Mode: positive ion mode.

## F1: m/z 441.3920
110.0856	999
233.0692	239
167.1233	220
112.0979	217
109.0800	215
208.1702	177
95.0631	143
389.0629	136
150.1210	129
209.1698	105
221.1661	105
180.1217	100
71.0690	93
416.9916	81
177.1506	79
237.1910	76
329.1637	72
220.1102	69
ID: No confident match or formula. tR 139 s.

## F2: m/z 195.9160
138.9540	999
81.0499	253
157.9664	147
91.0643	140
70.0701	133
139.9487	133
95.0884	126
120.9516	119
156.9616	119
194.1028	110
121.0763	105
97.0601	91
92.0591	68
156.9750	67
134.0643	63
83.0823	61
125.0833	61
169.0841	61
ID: Reads as inorganic or metal-containing ion. A better scan would help confirm this. Estimated probability 0.78. tR 140 s.

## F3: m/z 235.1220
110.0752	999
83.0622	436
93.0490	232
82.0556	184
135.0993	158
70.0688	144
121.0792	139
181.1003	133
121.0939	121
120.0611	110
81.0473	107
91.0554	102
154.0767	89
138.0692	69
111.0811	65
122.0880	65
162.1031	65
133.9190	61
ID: Fragments with one fitting formula: 91.0554 C7H7+. tR 114 s.

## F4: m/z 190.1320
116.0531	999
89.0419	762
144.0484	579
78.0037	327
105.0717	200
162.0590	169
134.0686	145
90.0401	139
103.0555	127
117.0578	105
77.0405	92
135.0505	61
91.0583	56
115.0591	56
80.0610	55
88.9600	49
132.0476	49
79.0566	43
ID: Mass differences fit C4H8 to 134.0686. tR 103 s.

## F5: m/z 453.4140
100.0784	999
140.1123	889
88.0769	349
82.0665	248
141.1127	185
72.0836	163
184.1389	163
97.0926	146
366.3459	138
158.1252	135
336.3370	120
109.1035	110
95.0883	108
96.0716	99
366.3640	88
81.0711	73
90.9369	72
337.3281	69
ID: Fragments with one fitting formula: 88.0769 C4H10NO+, 82.0665 C5H8N+, 81.0711 C6H9+. tR 118 s.

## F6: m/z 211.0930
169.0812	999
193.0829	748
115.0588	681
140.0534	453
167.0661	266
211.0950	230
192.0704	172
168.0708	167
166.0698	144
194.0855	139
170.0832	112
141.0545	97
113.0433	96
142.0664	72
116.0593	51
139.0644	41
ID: Mass differences fit H2O to 193.0829, C2H2O to 169.0812. tR 152 s.

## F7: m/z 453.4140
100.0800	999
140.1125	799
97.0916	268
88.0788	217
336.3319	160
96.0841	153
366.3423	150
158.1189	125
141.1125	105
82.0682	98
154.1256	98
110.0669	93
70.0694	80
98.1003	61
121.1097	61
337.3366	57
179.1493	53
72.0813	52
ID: Fragments with one fitting formula: 158.1189 C8H16NO2+, 72.0813 C4H10N+. tR 118 s.

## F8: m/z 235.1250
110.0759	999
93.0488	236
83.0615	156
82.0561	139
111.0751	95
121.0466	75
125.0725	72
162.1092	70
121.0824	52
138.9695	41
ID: Fragments with one fitting formula: 83.0615 C4H7N2+. tR 100 s.

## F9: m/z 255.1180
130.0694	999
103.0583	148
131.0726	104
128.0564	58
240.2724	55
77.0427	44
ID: C12H19N2O2S+; most likely C12H18N2O2S as [M+H]+. No structure assigned. Estimated probability 0.79. tR 77 s.
Annotated peaks: 130.0694 C6H12NS+ (C6H7NO2 lost); 103.0583 C5H11S+ (C7H8N2O2 lost); 77.0427 C3H9S+ (C9H10N2O2 lost)

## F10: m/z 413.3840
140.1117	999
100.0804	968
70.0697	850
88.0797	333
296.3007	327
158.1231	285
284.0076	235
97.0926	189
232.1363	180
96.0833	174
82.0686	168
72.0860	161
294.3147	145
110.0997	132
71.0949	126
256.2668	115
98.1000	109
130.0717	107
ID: Not annotated. tR 86 s.

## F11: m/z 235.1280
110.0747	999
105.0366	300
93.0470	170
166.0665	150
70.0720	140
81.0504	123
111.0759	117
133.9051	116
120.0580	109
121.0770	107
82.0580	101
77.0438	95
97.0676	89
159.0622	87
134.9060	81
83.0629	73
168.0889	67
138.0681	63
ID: Fragments with one fitting formula: 121.0770 C7H9N2+. tR 136 s.

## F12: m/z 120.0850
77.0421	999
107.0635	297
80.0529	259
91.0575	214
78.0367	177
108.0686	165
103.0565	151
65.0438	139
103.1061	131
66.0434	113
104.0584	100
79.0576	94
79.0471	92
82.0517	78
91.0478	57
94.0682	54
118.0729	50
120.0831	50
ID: Composition C5H14NS+; not identified further. A better scan would help confirm this. tR 69 s.

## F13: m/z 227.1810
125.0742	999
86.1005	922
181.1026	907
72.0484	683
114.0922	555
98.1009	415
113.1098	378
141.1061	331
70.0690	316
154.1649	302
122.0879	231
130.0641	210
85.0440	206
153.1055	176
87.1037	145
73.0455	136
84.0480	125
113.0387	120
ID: The ion at 114.0922 would be the monomer if this is a proton-bound dimer. Fragments with one fitting formula: 113.0387 C9H5+. tR 73 s.

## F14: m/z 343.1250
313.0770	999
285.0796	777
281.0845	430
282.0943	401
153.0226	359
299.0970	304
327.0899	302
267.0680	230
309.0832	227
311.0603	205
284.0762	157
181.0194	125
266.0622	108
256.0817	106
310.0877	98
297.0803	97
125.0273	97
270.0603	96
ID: Reads as metal adduct ion. Estimated probability 0.62. tR 157 s.

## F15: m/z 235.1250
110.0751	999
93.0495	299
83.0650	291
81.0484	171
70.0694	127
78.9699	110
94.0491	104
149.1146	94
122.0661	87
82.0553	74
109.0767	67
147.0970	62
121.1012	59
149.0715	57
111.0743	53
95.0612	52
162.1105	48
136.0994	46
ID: Not annotated. tR 92 s.

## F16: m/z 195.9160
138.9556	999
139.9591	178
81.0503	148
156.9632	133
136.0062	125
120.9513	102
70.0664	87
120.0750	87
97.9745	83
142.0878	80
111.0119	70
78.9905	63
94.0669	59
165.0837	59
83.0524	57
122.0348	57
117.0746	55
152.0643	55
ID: Reads as inorganic or metal-containing ion. A better scan would help confirm this. Estimated probability 0.78. tR 140 s.

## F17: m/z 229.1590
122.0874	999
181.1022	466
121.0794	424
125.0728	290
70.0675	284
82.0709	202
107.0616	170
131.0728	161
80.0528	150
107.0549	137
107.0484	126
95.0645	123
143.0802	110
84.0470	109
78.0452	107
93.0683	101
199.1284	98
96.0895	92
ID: No annotation. tR 81 s.

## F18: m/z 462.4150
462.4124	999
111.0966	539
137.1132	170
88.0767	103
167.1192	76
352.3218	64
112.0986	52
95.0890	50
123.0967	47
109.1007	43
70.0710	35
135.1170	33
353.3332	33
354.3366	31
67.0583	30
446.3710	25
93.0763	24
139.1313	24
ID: Fragments with one fitting formula: 167.1192 C9H15N2O+, 135.1170 C10H15+, 88.0767 C4H10NO+. tR 108 s.

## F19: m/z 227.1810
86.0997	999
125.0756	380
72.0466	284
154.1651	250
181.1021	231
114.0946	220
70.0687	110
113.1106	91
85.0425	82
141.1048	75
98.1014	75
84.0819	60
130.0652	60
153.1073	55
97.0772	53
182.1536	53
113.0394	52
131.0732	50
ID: Fragments with one fitting formula: 113.0394 C9H5+. tR 72 s.

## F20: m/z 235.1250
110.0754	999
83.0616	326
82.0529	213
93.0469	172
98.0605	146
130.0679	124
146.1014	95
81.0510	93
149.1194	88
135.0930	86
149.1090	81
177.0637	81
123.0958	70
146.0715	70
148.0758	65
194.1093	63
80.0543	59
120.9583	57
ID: Fragments with one fitting formula: 83.0616 C4H7N2+. tR 121 s.

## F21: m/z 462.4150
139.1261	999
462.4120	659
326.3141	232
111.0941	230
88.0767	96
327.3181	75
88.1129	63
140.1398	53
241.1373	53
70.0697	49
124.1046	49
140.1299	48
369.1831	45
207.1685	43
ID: Fragments with one fitting formula: 88.1129 C5H14N+, 88.0767 C4H10NO+. tR 115 s.

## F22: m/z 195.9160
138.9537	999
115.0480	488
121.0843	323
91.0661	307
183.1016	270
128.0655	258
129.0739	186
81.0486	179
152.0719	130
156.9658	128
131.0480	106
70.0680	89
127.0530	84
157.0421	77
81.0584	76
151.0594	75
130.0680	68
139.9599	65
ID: Reads as inorganic or metal-containing ion. A better scan would help confirm this. Estimated probability 0.78. tR 137 s.

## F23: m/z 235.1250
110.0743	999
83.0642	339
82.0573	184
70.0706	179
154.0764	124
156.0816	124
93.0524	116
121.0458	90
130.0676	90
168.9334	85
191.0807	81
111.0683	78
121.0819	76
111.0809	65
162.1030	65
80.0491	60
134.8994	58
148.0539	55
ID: Fragments with one fitting formula: 156.0816 C11H10N+. tR 122 s.

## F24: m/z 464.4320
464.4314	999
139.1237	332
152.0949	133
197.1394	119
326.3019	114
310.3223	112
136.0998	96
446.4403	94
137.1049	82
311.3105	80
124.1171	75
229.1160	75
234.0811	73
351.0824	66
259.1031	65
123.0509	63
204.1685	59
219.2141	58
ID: Fragments with one fitting formula: 139.1237 C8H15N2+. tR 119 s.

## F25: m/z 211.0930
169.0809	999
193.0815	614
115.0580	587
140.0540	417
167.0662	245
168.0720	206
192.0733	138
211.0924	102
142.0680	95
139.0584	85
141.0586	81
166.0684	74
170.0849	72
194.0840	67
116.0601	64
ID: Mass differences fit H2O to 193.0815, C2H2O to 169.0809. tR 149 s.

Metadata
Source: Burkholderia glumae
Mass spectrometer: Xevo G2 Q-Tof
Preparation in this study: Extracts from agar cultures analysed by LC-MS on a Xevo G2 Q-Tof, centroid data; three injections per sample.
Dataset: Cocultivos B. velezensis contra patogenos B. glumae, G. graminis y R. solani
